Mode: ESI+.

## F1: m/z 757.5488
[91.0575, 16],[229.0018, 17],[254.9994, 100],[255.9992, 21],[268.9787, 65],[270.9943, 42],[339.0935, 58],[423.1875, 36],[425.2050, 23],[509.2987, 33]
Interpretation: No formula scored well. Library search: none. RT = 6.3 min

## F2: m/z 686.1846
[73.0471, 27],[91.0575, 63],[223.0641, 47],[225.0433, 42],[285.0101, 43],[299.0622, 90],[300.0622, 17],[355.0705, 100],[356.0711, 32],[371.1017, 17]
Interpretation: Reads as siloxane background ion. RT = 6.5 min

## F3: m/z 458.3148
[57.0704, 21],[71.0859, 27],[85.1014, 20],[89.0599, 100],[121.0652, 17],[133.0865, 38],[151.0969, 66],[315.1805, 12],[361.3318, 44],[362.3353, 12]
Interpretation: [M+NH4]+ of C21H44O7S; a weak lead is 2-[2-(2-pentadecoxyethoxy)ethoxy]ethyl hydrogen sulfate, CCCCCCCCCCCCCCCOCCOCCOCCOS(=O)(=O)O or something close to it. RT = 6.5 min.
Ranked candidates for C21H44O7S [M+NH4]+: 67% 2-[2-(2-pentadecoxyethoxy)ethoxy]ethyl hydrogen sulfate, CCCCCCCCCCCCCCCOCCOCCOCCOS(=O)(=O)O; 33% not listed

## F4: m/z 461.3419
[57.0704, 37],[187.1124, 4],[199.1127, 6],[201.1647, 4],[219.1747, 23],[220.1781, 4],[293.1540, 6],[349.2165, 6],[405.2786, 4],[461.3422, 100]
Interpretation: Mass differences fit C4H8 to 405.2786. Assigned ions: 219.1747 C15H23O+, 199.1127 C14H15O+, 57.0704 C4H9+. Ion formula probably C32H45O2+. RT = 6.5 min.
Ranked candidates for C32H44O2 [M+H]+: 37% CC(C)(C)C1=CC(=CC=CC=C2C=C(C(C)(C)C)C(=O)C(C(C)(C)C)=C2)C=C(C(C)(C)C)C1=O; 63% not listed

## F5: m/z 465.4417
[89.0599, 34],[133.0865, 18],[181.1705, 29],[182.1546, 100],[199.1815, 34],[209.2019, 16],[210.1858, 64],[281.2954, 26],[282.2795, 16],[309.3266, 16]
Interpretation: Fragments with one fitting formula: 133.0865 C6H13O3+, 89.0599 C4H9O2+. Commonly read as 133.0865 (polyethylene glycol unit), 89.0599 (polyethylene glycol unit), though other structures fit. No formula scored well. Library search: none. RT = 6.4 min

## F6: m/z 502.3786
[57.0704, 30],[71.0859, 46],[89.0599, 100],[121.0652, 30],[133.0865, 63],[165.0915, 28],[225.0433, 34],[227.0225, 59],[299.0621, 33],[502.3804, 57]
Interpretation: Fragments with one fitting formula: 133.0865 C6H13O3+, 121.0652 C8H9O+, 89.0599 C4H9O2+, 71.0859 C5H11+, 57.0704 C4H9+. Commonly read as 133.0865 (polyethylene glycol unit), 89.0599 (polyethylene glycol unit), though other structures fit. No formula scored well. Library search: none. RT = 6.2 min

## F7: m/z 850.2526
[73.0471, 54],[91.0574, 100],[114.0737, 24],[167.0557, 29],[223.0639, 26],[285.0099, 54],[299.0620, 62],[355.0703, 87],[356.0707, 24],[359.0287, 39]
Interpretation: Reads as siloxane background ion. RT = 6.6 min

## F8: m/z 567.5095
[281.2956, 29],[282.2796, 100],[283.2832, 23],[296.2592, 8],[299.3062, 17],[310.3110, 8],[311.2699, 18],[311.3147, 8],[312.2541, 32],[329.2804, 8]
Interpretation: Ion formula probably C34H67N2O4+. RT = 6.4 min

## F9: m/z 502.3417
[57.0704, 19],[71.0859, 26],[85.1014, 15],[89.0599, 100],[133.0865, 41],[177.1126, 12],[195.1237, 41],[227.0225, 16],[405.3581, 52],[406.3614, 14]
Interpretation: [M+NH4]+ of C23H48O8S; a weak lead is CCCCCCCCCCCCCCCOCCOCCOCCOCCOS(=O)(=O)O or something close to it. RT = 6.5 min.
Ranked candidates for C23H48O8S [M+NH4]+: 62% CCCCCCCCCCCCCCCOCCOCCOCCOCCOS(=O)(=O)O; 38% not listed

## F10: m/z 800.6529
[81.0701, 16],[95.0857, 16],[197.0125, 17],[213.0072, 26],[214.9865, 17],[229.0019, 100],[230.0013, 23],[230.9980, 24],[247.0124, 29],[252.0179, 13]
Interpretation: Fragments with one fitting formula: 95.0857 C7H11+, 81.0701 C6H9+. No formula scored well. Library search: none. RT = 6.7 min

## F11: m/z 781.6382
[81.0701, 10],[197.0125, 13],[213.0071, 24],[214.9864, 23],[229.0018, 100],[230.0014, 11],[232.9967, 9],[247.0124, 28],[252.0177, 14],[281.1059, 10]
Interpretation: Fragments with one fitting formula: 81.0701 C6H9+. No formula scored well. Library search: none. RT = 6.7 min

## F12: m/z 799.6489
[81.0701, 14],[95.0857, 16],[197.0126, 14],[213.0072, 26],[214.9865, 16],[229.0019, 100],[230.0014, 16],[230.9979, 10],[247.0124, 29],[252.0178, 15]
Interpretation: Fragments with one fitting formula: 95.0857 C7H11+, 81.0701 C6H9+. No formula scored well. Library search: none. RT = 6.3 min

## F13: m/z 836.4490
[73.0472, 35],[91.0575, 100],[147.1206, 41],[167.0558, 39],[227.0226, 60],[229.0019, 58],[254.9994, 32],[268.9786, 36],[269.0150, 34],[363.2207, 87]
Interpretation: No formula scored well. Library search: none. RT = 6.6 min

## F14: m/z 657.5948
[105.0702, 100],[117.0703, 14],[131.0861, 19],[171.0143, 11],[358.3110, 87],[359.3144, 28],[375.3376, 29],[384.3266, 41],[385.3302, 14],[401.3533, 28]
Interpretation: Ion formula probably C42H77N2O3+. RT = 6.7 min

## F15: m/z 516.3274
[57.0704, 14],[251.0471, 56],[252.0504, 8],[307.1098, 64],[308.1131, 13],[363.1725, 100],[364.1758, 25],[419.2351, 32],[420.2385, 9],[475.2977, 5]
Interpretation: Ion formula probably C30H47NO4P+. Another ion of the same compound would help confirm this. RT = 6.6 min

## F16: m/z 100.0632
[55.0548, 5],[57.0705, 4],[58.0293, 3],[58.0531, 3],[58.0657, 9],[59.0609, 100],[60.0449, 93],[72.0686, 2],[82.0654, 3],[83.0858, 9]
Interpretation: Fragments with one fitting formula: 60.0449 C2H6NO+, 59.0609 C2H7N2+, 58.0657 C3H8N+, 55.0548 C4H7+. No formula scored well. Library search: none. RT = 6.4 min

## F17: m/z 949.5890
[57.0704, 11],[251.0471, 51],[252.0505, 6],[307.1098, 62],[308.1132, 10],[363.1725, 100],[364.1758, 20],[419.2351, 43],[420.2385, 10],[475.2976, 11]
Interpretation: Ion formula probably C56H87O8P2+. RT = 6.6 min.
Ranked candidates for C28H43O4P [2M+H]+: 30% bis(2,4-ditert-butylphenyl) hydrogen phosphate, CC(C)(C)c1ccc(OP(=O)(O)Oc2ccc(C(C)(C)C)cc2C(C)(C)C)c(C(C)(C)C)c1; 70% not listed

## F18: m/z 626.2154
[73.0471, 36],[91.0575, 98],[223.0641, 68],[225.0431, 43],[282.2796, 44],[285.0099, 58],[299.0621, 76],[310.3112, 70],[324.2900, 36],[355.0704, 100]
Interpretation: No formula scored well. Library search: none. RT = 6.5 min

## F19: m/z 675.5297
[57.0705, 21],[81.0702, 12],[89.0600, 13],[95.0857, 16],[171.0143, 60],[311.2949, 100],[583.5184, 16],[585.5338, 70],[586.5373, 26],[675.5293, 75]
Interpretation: Ion formula probably C38H72N2NaO6+. Another ion of the same compound would help confirm this. RT = 6.3 min

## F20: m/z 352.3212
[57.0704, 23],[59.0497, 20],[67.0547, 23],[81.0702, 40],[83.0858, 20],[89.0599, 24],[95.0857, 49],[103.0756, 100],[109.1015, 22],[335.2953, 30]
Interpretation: Mass differences fit NH3 to 335.2953. Fragment formulas: 335.2953 C22H39O2+, 103.0756 C5H11O2+, 95.0857 C7H11+, 81.0702 C6H9+, 67.0547 C5H7+, 57.0704 C4H9+. Ion formula C22H42NO2+; adduct and structure open. RT = 6.4 min

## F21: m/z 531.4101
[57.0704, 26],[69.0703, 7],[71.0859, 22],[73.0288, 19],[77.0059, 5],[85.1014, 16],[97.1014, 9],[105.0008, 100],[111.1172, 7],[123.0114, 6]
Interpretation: [M+H]+ of C30H58O5S; probably CCCCCCCCCCCCOC(=O)CCSCCC(=O)OCCCCCCC(O)CCCCC or a near isomer. RT = 6.5 min.
Ranked candidates for C30H58O5S [M+H]+: 30% Didodecyl 3,3'-sulphinylbispropionate, CCCCCCCCCCCCOC(=O)CC[S+]([O-])CCC(=O)OCCCCCCCCCCCC; 5% CCCCCCCCCCCCOC(=O)CCSCCC(=O)OCCCCCCC(O)CCCCC; 4% CCCCCCCCCCCCOC(=O)CCSCC(O)C(=O)OCCCCCCCCCCCC; 3% CC(C)CCCCCCCCCOC(=O)CC[S+]([O-])CCC(=O)OCCCCCCCCCC(C)C (in silico); 3% CCCCCCCCCCCCOC(=O)CCSCCC(=O)OCCCCCCCCCCCCO (in silico); 55% not listed

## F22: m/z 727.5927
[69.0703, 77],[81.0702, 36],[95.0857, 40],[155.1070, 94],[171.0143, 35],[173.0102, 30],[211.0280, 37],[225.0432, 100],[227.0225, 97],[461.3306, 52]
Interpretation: Fragments with one fitting formula: 95.0857 C7H11+, 81.0702 C6H9+, 69.0703 C5H9+. No formula scored well. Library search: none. RT = 6.5 min

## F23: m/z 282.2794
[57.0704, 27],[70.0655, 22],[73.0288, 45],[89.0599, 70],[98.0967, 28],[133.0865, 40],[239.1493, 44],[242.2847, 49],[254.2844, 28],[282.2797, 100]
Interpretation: Mass differences fit CO to 254.2844. Ion formula probably C18H36NO+. Possibly formed in the source. RT = 6.3 min

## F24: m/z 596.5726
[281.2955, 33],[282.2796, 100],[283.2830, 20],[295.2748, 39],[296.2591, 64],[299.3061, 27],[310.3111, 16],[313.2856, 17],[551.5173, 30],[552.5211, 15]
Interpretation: Mass differences fit C2H7N to 551.5173. Candidate ion formulas, none certain: C36H74N3O3+ (score 0.54, explains 85%). The first would be C36H73N3O3 as [M+H]+. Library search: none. RT = 6.4 min

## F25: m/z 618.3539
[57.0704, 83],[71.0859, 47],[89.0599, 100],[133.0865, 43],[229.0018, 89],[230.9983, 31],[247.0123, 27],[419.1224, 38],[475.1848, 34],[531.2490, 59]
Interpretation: Fragments with one fitting formula: 133.0865 C6H13O3+, 89.0599 C4H9O2+, 71.0859 C5H11+, 57.0704 C4H9+. Commonly read as 133.0865 (polyethylene glycol unit), 89.0599 (polyethylene glycol unit), though other structures fit. No formula scored well. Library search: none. RT = 6.3 min

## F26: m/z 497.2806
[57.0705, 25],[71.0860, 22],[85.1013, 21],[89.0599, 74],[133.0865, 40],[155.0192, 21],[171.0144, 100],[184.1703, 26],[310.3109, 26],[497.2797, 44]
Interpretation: Ion formula C28H43NaO4P+; adduct and structure open. Another ion of the same compound would help confirm this. RT = 6.6 min

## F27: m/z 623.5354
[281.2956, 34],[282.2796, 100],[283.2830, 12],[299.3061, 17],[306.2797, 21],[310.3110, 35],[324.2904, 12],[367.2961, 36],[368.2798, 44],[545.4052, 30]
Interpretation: Candidate ion formulas, none certain: C37H71N2O5+ (score 0.55, explains 86%). The first would be C37H70N2O5 as [M+H]+. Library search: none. RT = 6.3 min

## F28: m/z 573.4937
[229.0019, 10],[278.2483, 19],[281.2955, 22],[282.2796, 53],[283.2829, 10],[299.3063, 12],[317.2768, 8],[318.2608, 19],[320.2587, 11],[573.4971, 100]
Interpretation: No formula scored well. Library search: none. RT = 6.3 min

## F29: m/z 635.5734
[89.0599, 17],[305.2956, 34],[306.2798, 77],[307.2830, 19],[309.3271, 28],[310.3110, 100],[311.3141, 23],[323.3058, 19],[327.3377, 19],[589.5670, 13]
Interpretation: Mass differences fit CH2O2 to 589.5670. Ion formula probably C39H75N2O4+. RT = 6.7 min

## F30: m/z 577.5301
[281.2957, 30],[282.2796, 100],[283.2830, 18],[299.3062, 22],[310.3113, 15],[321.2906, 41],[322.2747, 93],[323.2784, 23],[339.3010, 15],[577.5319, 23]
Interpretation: Ion formula probably C36H69N2O3+. Another ion of the same compound would help confirm this. RT = 6.5 min

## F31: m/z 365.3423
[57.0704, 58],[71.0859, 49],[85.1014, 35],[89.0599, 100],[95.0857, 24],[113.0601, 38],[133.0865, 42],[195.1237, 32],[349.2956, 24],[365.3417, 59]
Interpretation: Ion formula probably C24H45O2+. RT = 6.4 min

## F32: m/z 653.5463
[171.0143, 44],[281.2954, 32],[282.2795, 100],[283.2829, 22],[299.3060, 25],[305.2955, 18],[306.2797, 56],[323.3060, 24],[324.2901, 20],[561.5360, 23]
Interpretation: Ion formula probably C38H73N2O6+. RT = 6.4 min

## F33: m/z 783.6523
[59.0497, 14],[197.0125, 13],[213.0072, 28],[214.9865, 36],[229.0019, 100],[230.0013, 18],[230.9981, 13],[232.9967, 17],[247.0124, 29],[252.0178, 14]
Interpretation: Fragments with one fitting formula: 59.0497 C3H7O+. No formula scored well. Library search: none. RT = 6.4 min

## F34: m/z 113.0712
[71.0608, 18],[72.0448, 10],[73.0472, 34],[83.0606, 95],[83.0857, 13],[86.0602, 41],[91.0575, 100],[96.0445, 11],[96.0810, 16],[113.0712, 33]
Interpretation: Mass differences fit NH3 to 96.0445, HCN to 86.0602, CH2O to 83.0606, C2H2O to 71.0608. Fragment formulas: 96.0445 C5H6NO+, 86.0602 C4H8NO+, 83.0606 C4H7N2+, 71.0608 C3H7N2+. Ion C5H9N2O+, likely [M+H]+ of C5H8N2O; structure open. RT = 6.4 min

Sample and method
MS platform: Q-Exactive
Run details: run type: blank
Dataset: assorted dataset
Accession: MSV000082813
